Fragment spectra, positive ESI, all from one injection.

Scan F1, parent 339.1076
strong (>30%): 145.0285 [C9H5O2+ loss of C7H14O6] 177.0547 [C10H9O3+ loss of C6H10O5]
medium (5-30%): 69.0343 [C4H5O+] 81.0342 [C5H5O+] 85.0292 [C4H5O2+] 89.0390 [C7H5+] 117.0338 [C8H5O+] 149.0598 [C9H9O2+ loss of C7H10O6] 321.0969 [C16H17O7+ loss of H2O]
weak (<5%): 53.0393 109.0287 [C6H5O2+] 195.0649 339.1099 [C16H19O8+ precursor]
[M+H-H2O]+ of C16H20O9; a weak lead is HY-N2723, COc1cc(C=CC(=O)OCC2OC(O)C(O)C(O)C2O)ccc1O or something close to it. Class: Cinnamic acids and derivatives. Confidence 0.51. Energy setting: 27.5.
Candidates for C16H20O9 [M+H-H2O]+, with the chance of each: 19% HY-N2723, COc1cc(C=CC(=O)OCC2OC(O)C(O)C(O)C2O)ccc1O; 14% Feruloyl Hexoside, COc1cc(C=CC(=O)OC2OC(CO)C(O)C(O)C2O)ccc1O; 67% other

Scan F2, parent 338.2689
strong (>30%): 62.0609 [C2H8NO+] 320.2587 [C20H34NO2+ loss of H2O]
medium (5-30%): 56.9655 57.0343 [C3H5O+] 67.0551 [C5H7+] 69.0706 [C5H9+] 79.0548 [C6H7+] 81.0706 [C6H9+] 91.0550 [C7H7+] 93.0702 [C7H9+] 95.0859 [C7H11+] 98.9760 105.0701 [C8H9+] 107.0859 [C8H11+] 119.0859 [C9H11+] 121.1013 [C9H13+] 135.1169 [C10H15+] 264.2317 274.9757 282.2425 [C17H32NO2+ loss of C3H4O] 338.2688 [C20H36NO3+ precursor]
weak (<5%): 55.0550 [C4H7+] 85.0288 98.0610 109.1018 111.0807 116.9862 131.0856 133.1009 [C10H13+] 157.1017 159.1163 161.1327 [C12H17+ loss of C8H19NO3] 187.1477 191.0854 205.1593 292.9848
Tentatively the lipid NAE 18:3;O (C20H35NO3, [M+H]+). Confidence 0.55. Energy setting: 27.5.

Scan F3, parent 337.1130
strong (>30%): 91.0549 [C7H7+] 119.0494 [C8H7O+] 145.0348 147.0442 [C9H7O2+ loss of C4H14O8] 173.0298 [C3H9O8+ loss of C10H12O2] 217.0194 [C4H9O10+ loss of C9H12]
medium (5-30%): 69.0343 [C4H5O+] 83.0499 [C5H7O+] 85.0290 [C4H5O2+] 95.0497 [C6H7O+] 98.9759 99.0447 [C5H7O2+] 101.0088 103.0394 [C4H7O3+] 111.0446 [C6H7O2+] 119.0193 127.0242 [C2H7O6+] 127.0389 [C6H7O3+] 129.0549 [C6H9O3+] 131.0189 143.0191 [C2H7O7+ loss of C11H14O3] 147.0648 [C6H11O4+ loss of C7H10O6] 155.0189 [C3H7O7+ loss of C10H14O3] 157.0496 [C7H9O4+ loss of C6H12O6] 161.0295 171.0141 [C3H7O8+ loss of C10H14O2] 175.0394 [C10H7O3+ loss of C3H14O7] 189.0244 [C3H9O9+ loss of C10H12O] 189.0548 [C11H9O3+ loss of C2H12O7] 193.0496 [C10H9O4+ loss of C3H12O6] 193.0709 [C7H13O6+ loss of C6H8O4] 203.0397 [C4H11O9+ loss of C9H10O] 207.0657 [C11H11O4+ loss of C2H10O6] 217.0703 [C9H13O6+ loss of C4H8O4] 235.0297 277.0386
Best ion formula, uncertain: C13H21O10+. Confidence 0.61. Energy setting: 27.5.

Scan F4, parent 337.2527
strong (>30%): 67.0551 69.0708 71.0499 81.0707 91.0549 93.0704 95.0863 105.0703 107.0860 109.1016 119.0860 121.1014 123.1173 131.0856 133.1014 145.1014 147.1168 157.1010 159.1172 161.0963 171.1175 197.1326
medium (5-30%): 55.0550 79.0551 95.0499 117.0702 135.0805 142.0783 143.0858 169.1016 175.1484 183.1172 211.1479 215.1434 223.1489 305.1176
Fragments with one fitting formula: 171.1175 C13H15+, 169.1016 C13H13+, 159.1172 C12H15+, 157.1010 C12H13+, 147.1168 C11H15+, 145.1014 C11H13+, 143.0858 C11H11+, 135.0805 C9H11O+, 133.1014 C10H13+, 131.0856 C10H11+, 123.1173 C9H15+, 121.1014 C9H13+, 119.0860 C9H11+, 117.0702 C9H9+, 109.1016 C8H13+, 107.0860 C8H11+, 105.0703 C8H9+, 93.0704 C7H9+, 91.0549 C7H7+. Often a marker: 91.0549 (benzyl or tropylium); isomers are possible. Energy setting: 27.5.

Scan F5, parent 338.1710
strong (>30%): 136.0757 [C8H10NO+] 193.0972 [C10H13N2O2+ loss of C6H11NO3]
medium (5-30%): 72.0816 [C4H10N+] 91.0547 [C7H7+] 97.0652 [C6H9O+] 118.0864 [C5H12NO2+] 119.0494 [C8H7O+] 164.0423 221.0920 [C11H13N2O3+ loss of C5H11NO2]
weak (<5%): 115.0756 147.0443 163.0391 [C9H7O3+ loss of C7H17N3O2] 176.0424
[M+H]+ of C16H23N3O5; a weak lead is Gly-Tyr-Val, CC(C)C(NC(=O)C(Cc1ccc(O)cc1)NC(=O)CN)C(=O)O or something close to it. Confidence 0.52. Energy setting: 27.5.
Candidates for C16H23N3O5 [M+H]+, with the chance of each: 43% Gly-Tyr-Val, CC(C)C(NC(=O)C(Cc1ccc(O)cc1)NC(=O)CN)C(=O)O; 3% Tyr-Gly-Val, CC(C)C(NC(=O)CNC(=O)C(N)Cc1ccc(O)cc1)C(=O)O; 54% other

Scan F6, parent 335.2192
strong (>30%): 335.2195 [C18H32NaO4+ precursor]
medium (5-30%): 67.0551 [C5H7+] 81.0706 [C6H9+]
weak (<5%): 53.0394 [C4H5+] 55.0550 [C4H7+] 57.0343 [C3H5O+] 69.0706 [C5H9+] 79.0550 [C6H7+] 83.0861 [C6H11+] 91.0547 [C7H7+] 93.0705 [C7H9+] 95.0500 [C6H7O+] 95.0861 [C7H11+] 105.0702 [C8H9+] 107.0859 [C8H11+] 109.1017 [C8H13+] 117.0702 [C9H9+] 119.0857 [C9H11+] 121.1014 [C9H13+] 131.0854 [C10H11+] 133.1014 [C10H13+] 135.1166 [C10H15+] 145.1005 147.1168 [C11H15+ loss of C7H17NaO4] 149.1330 [C11H17+ loss of C7H15NaO4] 161.1329 [C12H17+ loss of C6H15NaO4] 173.1332 [C13H17+ loss of C5H15NaO4] 177.1640 [C13H21+ loss of C5H11NaO4] 243.2104 [C18H27+ loss of H5NaO4] 248.1206 261.2210 [C18H29O+ loss of H3NaO3] 317.2485
C18H32NaO4+; most likely C18H32O4 as [M+Na]+. No structure assigned. Confidence 0.76. Energy setting: 27.5.

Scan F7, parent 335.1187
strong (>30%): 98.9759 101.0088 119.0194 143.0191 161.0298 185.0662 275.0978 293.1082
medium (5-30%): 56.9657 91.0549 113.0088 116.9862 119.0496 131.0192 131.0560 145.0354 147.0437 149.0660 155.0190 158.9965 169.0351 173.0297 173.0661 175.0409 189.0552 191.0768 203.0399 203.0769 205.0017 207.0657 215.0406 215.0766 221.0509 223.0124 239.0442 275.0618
Losses from the precursor: C2H2O to 293.1082, C2H4O2 to 275.0978, C5H8O4 to 203.0769, C6H10O5 to 173.0661. Fragments with one fitting formula: 91.0549 C7H7+. Energy setting: 27.5.

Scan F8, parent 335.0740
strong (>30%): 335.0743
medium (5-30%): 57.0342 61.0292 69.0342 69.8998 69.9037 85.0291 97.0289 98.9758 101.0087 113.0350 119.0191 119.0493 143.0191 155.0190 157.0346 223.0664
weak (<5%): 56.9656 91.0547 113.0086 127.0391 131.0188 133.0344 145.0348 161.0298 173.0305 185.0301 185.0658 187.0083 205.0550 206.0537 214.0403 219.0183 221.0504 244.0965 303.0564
Fragments with one fitting formula: 127.0391 C6H7O3+, 113.0350 C4H5N2O2+, 97.0289 C5H5O2+, 91.0547 C7H7+, 85.0291 C4H5O2+. Often a marker: 91.0547 (benzyl or tropylium); isomers are possible. Energy setting: 27.5.

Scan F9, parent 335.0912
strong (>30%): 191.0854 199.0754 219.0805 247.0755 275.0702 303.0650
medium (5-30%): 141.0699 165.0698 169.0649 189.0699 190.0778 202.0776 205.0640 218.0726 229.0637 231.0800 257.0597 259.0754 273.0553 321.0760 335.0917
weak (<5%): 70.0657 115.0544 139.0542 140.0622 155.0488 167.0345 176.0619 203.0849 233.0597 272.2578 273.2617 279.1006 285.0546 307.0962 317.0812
Candidate ion formulas, none certain: C20H15O5+, score 0.74; C12H19N2O7S+, score 0.26. If C20H15O5+: main product ions: 321.0760 C19H13O5+, 317.0812 C20H13O4+, 303.0650 C19H11O4+, 275.0702 C18H11O3+, 259.0754 C18H11O2+, 247.0755 C17H11O2+, 231.0800 C17H11O+, 219.0805 C16H11O+, 199.0754 C13H11O2+, 191.0854 C15H11+, 189.0699 C15H9+, 169.0649 C12H9O+, 165.0698 C13H9+, 141.0699 C11H9+, 139.0542 C11H7+. Losses from the precursor: CH4O to 303.0650, C2H4O2 to 275.0702. Energy setting: 27.5.

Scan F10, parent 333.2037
strong (>30%): 333.2038 [C18H30NaO4+ precursor]
medium (5-30%): 85.0292 [C4H5O2+] 98.9847
weak (<5%): 55.0551 [C4H7+] 56.9656 57.0343 [C3H5O+] 57.0706 [C4H9+] 67.0549 [C5H7+] 69.0708 [C5H9+] 71.0862 [C5H11+] 79.0552 [C6H7+] 81.0705 [C6H9+] 91.0549 [C7H7+] 92.9739 93.0704 [C7H9+] 95.0861 [C7H11+] 105.0703 [C8H9+] 107.0864 [C8H11+] 109.1015 [C8H13+] 115.0394 [C5H7O3+] 119.0860 [C9H11+] 121.1015 [C9H13+] 131.0858 [C10H11+] 133.1015 [C10H13+] 141.0191 [C6H5O4+ loss of C12H25Na] 145.1009 [C11H13+ loss of C7H17NaO4] 147.1169 [C11H15+ loss of C7H15NaO4] 157.0133 157.1012 [C12H13+ loss of C6H17NaO4] 176.9896 189.0547 189.0705 193.0493 241.7968 259.2086 324.1945
Best ion formula, uncertain: C18H30NaO4+. Confidence 0.51. Energy setting: 27.5.

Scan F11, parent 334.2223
strong (>30%): 69.0707 [C5H9+] 81.0342 [C5H5O+] 120.0811 148.1121 150.0551 [C8H8NO2+ loss of C8H24O4] 193.1225 267.1593 [C15H23O4+ loss of CH9NO2] 285.1699 [C15H25O5+ loss of CH7NO]
medium (5-30%): 55.0551 [C4H7+] 67.0551 [C5H7+] 79.0548 [C6H7+] 81.0706 [C6H9+] 83.0862 [C6H11+] 91.0549 [C7H7+] 93.0705 [C7H9+] 95.0497 [C6H7O+] 97.0654 [C6H9O+] 103.0547 [C8H7+] 105.0703 [C8H9+] 107.0495 [C7H7O+] 111.0808 [C7H11O+] 119.0861 [C9H11+] 129.0701 [C10H9+] 133.0886 133.1012 [C10H13+] 146.0601 157.1011 [C12H13+ loss of C4H19NO6] 166.0499 [C8H8NO3+ loss of C8H24O3] 175.1119 [C12H15O+ loss of C4H17NO5] 211.1326 218.1170 225.1119 228.1024 246.1127 299.1494 317.1128
Composition C16H32NO6+; not identified further. Confidence 0.96. Energy setting: 27.5.

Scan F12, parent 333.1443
strong (>30%): 137.0598 [C8H9O2+ loss of C9H12N2O3] 167.0706 [C9H11O3+ loss of C8H10N2O2] 213.1026 [C13H13N2O+ loss of C4H8O4] 259.1079 [C14H15N2O3+ loss of C3H6O2] 269.1286 [C16H17N2O2+ loss of CH2O2 + H2O] 315.1338 [C17H19N2O4+ loss of H2O] 333.1445 [C17H21N2O5+ precursor]
medium (5-30%): 57.0344 [C3H5O+] 71.0498 [C4H7O+] 98.9847 130.0653 [C9H8N+] 146.0601 [C9H8NO+ loss of C8H13NO4] 157.0760 [C10H9N2+ loss of C7H12O5] 158.0599 [C10H8NO+ loss of C7H13NO4] 169.0762 [C11H9N2+ loss of C6H12O5] 187.0869 [C11H11N2O+ loss of C6H10O4] 195.0918 [C13H11N2+ loss of C4H10O5] 197.0707 [C12H9N2O+ loss of C5H12O4] 197.1077 [C13H13N2+ loss of C4H8O5] 198.0768 [C9H12NO4+ loss of C8H9NO] 199.0872 [C12H11N2O+ loss of C5H10O4] 203.0819 [C11H11N2O2+ loss of C6H10O3] 212.0945 [C13H12N2O+•] 215.0818 [C12H11N2O2+ loss of C5H10O3] 241.0973 [C14H13N2O2+ loss of C3H8O3] 243.1137 [C14H15N2O2+ loss of C3H6O3] 244.0839 [C13H12N2O3+•] 261.0879 [C13H13N2O4+ loss of C4H8O] 287.1382 288.0992 297.1239 [C17H17N2O3+ loss of 2 H2O]
weak (<5%): 86.0969 [C5H12N+] 153.0912 [C9H13O2+ loss of C8H8N2O3] 182.0839 215.1180 [C13H15N2O+ loss of C4H6O4] 225.1026 [C14H13N2O+ loss of C3H8O4]
C17H21N2O5+; most likely C17H20N2O5 as [M+H]+. No structure assigned. Confidence 0.74. Energy setting: 27.5.

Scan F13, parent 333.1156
strong (>30%): 171.0630 [C6H12NaO4+ loss of C6H10O5] 333.1142 [C12H22NaO9+ precursor]
medium (5-30%): 91.0549 [C7H7+] 98.9756 98.9844 119.0492 [C8H7O+] 147.0441 [C9H7O2+ loss of C3H15NaO7] 163.0393 [C9H7O3+ loss of C3H15NaO6] 185.0422 [C6H10NaO5+ loss of C6H12O4] 189.0547 [C11H9O3+ loss of CH13NaO6] 321.0854
weak (<5%): 56.9655 60.0451 69.0341 85.0291 [C4H5O2+] 86.0972 107.0491 108.0809 109.0845 116.9860 121.0646 135.0446 149.0598 152.0702 158.9964 175.0387 207.0646 221.0683 279.0740 315.1259
C12H22NaO9+; most likely C12H22O9 as [M+Na]+. No structure assigned. Confidence 0.80. Energy setting: 27.5.

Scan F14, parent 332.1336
strong (>30%): 108.0812 [C7H10N+] 152.0706 [C8H10NO2+ loss of C6H12O6] 314.1228 332.1339 [C14H22NO8+ precursor]
medium (5-30%): 61.0292 [C2H5O2+] 69.0342 [C4H5O+] 85.0291 [C4H5O2+] 86.0969 [C5H12N+] 97.0288 [C5H5O2+] 98.9848 124.0759 [C7H10NO+] 134.0600 [C8H8NO+ loss of C6H14O7] 136.0757 [C8H10NO+ loss of C6H12O7] 163.0392 [C9H7O3+ loss of C5H15NO5] 170.0810 [C8H12NO3+ loss of C6H10O5]
weak (<5%): 67.0549 70.0657 73.0292 81.0342 84.0449 87.0443 96.0810 106.0655 119.0191 119.0493 123.0679 127.0393 154.0864 161.0294 169.0345 189.0547 197.0296 218.0344 227.0405 321.1036
[M+H]+ of C14H21NO8; a weak lead is Pyridoxine + O-Hex, Cc1ncc(COC2OC(CO)C(O)C(O)C2O)c(CO)c1O or something close to it. Class: Pyridines and derivatives. Confidence 0.66. Energy setting: 27.5.
Candidates for C14H21NO8 [M+H]+, with the chance of each: 24% Pyridoxine + O-Hex, Cc1ncc(COC2OC(CO)C(O)C(O)C2O)c(CO)c1O; 6% Cc1ncc(COCC2OC(O)C(O)C(O)C2O)c(CO)c1O; 4% Cc1ncc(COC2(CO)OC(CO)C(O)C2O)c(CO)c1O; 66% other

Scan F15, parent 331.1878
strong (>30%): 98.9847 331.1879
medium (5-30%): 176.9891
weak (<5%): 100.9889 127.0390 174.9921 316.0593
Best ion formula, uncertain: C18H28NaO4+. Confidence 0.78. Energy setting: 27.5.

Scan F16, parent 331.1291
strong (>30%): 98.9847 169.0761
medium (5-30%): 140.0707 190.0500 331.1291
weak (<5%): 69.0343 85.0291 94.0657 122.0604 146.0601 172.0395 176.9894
Losses from the precursor: C6H10O5 to 169.0761. Fragments with one fitting formula: 140.0707 C7H10NO2+. Energy setting: 27.5.

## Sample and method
Species named by the depositors: Gardenia jasminoides
Instrument: Q Exactive
Data set: Reference metabolome of Gardenia jasminoides, several tissues, redundant spectra removed
